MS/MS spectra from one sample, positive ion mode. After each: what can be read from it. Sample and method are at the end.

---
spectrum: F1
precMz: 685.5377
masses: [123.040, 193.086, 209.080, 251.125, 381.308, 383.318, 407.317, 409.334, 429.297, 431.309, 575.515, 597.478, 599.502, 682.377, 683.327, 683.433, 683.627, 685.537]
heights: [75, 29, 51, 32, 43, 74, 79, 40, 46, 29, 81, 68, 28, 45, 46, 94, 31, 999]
Best ion formula, uncertain: C41H74NaO6+. Retention 11.6 min.

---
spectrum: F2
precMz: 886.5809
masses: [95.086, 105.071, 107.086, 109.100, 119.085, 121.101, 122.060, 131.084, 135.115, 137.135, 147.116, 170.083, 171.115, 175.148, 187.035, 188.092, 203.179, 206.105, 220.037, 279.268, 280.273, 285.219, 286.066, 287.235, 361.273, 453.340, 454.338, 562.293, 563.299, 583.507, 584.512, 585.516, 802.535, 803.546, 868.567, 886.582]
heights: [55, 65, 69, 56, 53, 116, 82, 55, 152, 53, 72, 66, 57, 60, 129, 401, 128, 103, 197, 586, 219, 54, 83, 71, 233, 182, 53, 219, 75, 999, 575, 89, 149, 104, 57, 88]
[M+H]+ of C47H84NO12P; a weak lead is CCCCCC=CCC=CCC=CCC=CCCCC(=O)OC(COC=CCCCCCCCCCCCCCC)COP(=O)(O)OCCNCC1(O)OCC(O)C(O)C1O or something close to it. Class: Glycerophospholipids. Retention 10.8 min.
Ranked candidates for C47H84NO12P [M+H]+: CCCCCC=CCC=CCC=CCC=CCCCC(=O)OC(COC=CCCCCCCCCCCCCCC)COP(=O)(O)OCCNCC1(O)OCC(O)C(O)C1O (0.66); none of these (0.34)
Peak assignments: 95.086 C7H11+; 107.086 C8H11+; 119.085 C9H11+; 121.101 C9H13+; 122.060 C7H8NO+; 147.116 C11H15+; 175.148 C13H19+; 188.092 C8H14NO4+; 203.179 C15H23+; 220.037 C7H11NO5P+; 279.268 C19H35O+; 361.273 C23H37O3+; 453.340 C33H43N+•; 454.338 C22H48NO8+; 583.507 C39H67O3+; 802.535 C43H79O11P+•; 803.546 C46H78NO8P+•; 886.582 precursor

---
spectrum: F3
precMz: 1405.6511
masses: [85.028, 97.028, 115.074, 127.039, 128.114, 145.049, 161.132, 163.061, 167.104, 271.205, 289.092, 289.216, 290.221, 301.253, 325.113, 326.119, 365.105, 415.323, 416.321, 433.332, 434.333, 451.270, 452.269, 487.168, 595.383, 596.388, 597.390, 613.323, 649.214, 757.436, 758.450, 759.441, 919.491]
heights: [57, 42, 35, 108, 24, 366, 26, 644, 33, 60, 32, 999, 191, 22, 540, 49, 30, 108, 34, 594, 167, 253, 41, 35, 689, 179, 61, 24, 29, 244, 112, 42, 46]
Low-mass fragments fit 127.039 C6H7O3+, 85.028 C4H5O2+. Retention 4.2 min.

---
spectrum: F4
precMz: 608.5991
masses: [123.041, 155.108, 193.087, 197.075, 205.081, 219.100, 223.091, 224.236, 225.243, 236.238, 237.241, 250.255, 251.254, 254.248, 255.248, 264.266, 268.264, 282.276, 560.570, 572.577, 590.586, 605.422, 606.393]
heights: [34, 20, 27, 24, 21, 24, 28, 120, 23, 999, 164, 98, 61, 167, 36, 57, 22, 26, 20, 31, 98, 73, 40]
Ranked ion formulas (unconfirmed): C39H78NO3+ (38% of fragment height). Top candidate: [M+H]+ of C39H77NO3. Assuming C39H78NO3+: main product ions: 590.586 C39H76NO2+, 254.248 C16H32NO+, 236.238 C16H30N+. Retention 11.4 min.

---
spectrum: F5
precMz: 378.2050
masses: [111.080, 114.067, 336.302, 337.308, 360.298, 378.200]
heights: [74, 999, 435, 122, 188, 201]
Ion C22H29NNaO3+, likely [M+Na]+ of C22H29NO3; structure open. Class: Benzodioxoles. Another ion of the same compound would help confirm this. Retention 7.5 min.
Peak assignments: 111.080 C7H11O+; 378.200 precursor

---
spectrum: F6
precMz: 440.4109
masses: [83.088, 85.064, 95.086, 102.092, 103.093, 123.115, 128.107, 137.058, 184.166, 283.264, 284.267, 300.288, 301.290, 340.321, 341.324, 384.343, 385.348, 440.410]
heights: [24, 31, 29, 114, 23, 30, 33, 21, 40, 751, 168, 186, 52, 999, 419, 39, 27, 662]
Ion C27H54NO3+, likely [M+H]+ of C27H53NO3; structure open. A better scan would help confirm this. Retention 7.9 min.
Ranked candidates for C27H53NO3 [M+H]+: CCCCCCCCCCCCCCCC(=O)OCCN1C(C)(C)CC(O)CC1(C)C (in silico) (0.19); none of these (0.81)
Peak assignments: 102.092 C5H12NO+; 283.264 C18H35O2+ loss of C9H19NO; 340.321 C21H42NO2+ loss of C6H12O; 440.410 precursor

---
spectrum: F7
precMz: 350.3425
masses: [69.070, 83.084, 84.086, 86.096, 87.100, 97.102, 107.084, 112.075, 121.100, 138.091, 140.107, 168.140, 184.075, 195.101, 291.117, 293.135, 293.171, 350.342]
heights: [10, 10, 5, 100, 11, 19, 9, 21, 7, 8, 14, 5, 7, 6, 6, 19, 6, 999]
Ion C23H44NO+, likely [M+H]+ of C23H43NO; structure open. Retention 10.3 min.
Peak assignments: 69.070 C5H9+; 86.096 C5H12N+; 112.075 C6H10NO+; 138.091 C8H12NO+; 140.107 C8H14NO+; 350.342 precursor

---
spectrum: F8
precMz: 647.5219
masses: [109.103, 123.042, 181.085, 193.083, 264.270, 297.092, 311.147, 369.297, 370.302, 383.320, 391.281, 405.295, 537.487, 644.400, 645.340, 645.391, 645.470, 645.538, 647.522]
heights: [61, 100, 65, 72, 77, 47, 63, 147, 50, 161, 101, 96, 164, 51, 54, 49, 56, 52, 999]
Ion C38H72NaO6+, likely [M+Na]+ of C38H72O6; structure open. Retention 12.2 min.

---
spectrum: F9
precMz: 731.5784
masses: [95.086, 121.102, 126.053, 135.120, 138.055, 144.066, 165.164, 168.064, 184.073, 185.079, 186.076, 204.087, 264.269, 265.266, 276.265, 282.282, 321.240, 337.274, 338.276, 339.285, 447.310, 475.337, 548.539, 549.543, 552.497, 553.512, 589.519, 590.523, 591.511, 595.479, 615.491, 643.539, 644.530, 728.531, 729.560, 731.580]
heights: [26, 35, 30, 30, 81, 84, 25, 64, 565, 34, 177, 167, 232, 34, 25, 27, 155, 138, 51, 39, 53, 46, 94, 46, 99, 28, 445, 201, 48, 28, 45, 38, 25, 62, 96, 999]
Low-mass fragments fit 138.055 C7H8NO2+, 121.102 C9H13+. Retention 10.2 min.

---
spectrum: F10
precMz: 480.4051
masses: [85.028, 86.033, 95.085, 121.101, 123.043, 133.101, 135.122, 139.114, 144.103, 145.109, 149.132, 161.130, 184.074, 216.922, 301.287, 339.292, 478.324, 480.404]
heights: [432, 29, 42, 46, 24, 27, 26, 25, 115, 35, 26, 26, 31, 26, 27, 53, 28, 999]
Likely the lipid CAR 22:2 (C29H54NO4, [M]+). A better scan would help confirm this. Retention 8.5 min.
Peak assignments: 85.028 C4H5O2+; 95.085 C7H11+; 121.101 C9H13+; 133.101 C10H13+; 149.132 C11H17+; 480.404 precursor

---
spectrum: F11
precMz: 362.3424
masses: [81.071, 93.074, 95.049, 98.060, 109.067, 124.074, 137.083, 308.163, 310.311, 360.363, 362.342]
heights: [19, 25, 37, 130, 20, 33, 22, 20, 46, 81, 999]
Best ion formula, uncertain: C24H44NO+. Retention 10.4 min.
Peak assignments: 81.071 C6H9+; 95.049 C6H7O+; 98.060 C5H8NO+; 137.083 C8H11NO+•; 310.311 C20H40NO+ loss of C4H4; 362.342 precursor

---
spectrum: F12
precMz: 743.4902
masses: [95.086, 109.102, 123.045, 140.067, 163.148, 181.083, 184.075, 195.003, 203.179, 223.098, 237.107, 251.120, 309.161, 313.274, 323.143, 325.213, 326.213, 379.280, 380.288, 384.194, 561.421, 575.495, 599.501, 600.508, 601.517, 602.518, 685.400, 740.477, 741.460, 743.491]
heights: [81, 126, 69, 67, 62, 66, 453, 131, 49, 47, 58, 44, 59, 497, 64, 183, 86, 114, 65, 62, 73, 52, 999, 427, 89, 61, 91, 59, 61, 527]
Low-mass fragments fit 163.148 C12H19+, 95.086 C7H11+. Retention 8.7 min.

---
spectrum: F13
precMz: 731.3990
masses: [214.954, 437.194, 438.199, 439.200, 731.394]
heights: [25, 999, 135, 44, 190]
Best ion formula, uncertain: C38H60NaO12+. Another ion of the same compound would help confirm this. Retention 6.4 min.
Peak assignments: 437.194 C24H30NaO6+; 731.394 precursor

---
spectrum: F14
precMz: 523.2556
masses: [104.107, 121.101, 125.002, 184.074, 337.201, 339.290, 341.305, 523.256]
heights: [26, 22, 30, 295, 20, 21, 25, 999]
Low-mass fragments fit 121.101 C9H13+, 104.107 C5H14NO+. Retention 8.1 min.

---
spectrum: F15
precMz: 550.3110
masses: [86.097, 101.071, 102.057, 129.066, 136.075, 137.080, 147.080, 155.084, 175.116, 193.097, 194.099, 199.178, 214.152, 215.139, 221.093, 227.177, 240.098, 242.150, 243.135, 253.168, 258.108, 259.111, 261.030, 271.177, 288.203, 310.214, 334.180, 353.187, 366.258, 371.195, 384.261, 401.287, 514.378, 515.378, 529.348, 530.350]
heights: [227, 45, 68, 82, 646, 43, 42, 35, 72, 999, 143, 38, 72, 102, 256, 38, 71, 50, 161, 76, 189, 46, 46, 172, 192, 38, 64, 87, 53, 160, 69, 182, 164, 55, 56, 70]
Low-mass fragments fit 136.075 C8H10NO+, 129.066 C5H9N2O2+, 86.097 C5H12N+. Retention 4.9 min.

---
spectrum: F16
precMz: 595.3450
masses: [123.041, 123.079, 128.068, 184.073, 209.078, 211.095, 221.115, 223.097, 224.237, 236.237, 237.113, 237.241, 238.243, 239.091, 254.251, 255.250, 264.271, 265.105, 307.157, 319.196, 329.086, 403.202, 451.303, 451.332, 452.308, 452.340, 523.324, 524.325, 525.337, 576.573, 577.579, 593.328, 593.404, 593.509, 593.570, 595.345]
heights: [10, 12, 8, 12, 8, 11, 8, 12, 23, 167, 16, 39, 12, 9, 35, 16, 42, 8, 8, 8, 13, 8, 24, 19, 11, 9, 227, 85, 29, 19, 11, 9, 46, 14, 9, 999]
Best ion formula, uncertain: C30H52NaO10+. Retention 10.0 min.

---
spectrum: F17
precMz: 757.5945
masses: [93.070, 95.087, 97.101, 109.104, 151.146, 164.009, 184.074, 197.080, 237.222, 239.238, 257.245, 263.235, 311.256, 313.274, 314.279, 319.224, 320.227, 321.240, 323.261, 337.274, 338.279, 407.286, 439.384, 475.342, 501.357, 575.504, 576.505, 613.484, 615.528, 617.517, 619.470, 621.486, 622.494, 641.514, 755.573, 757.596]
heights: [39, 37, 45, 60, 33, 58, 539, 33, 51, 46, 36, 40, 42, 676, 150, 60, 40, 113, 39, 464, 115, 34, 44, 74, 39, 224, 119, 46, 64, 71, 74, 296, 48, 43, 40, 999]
Low-mass fragments fit 97.101 C7H13+, 93.070 C7H9+. Retention 10.6 min.

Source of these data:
Source given for the study: food metagenome
Instrument: maXis
Extract: ethanol
Material: food and beverage
Method: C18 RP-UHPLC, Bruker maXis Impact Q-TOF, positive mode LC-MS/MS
Data set: Global Foodomics dataset 3500
MassIVE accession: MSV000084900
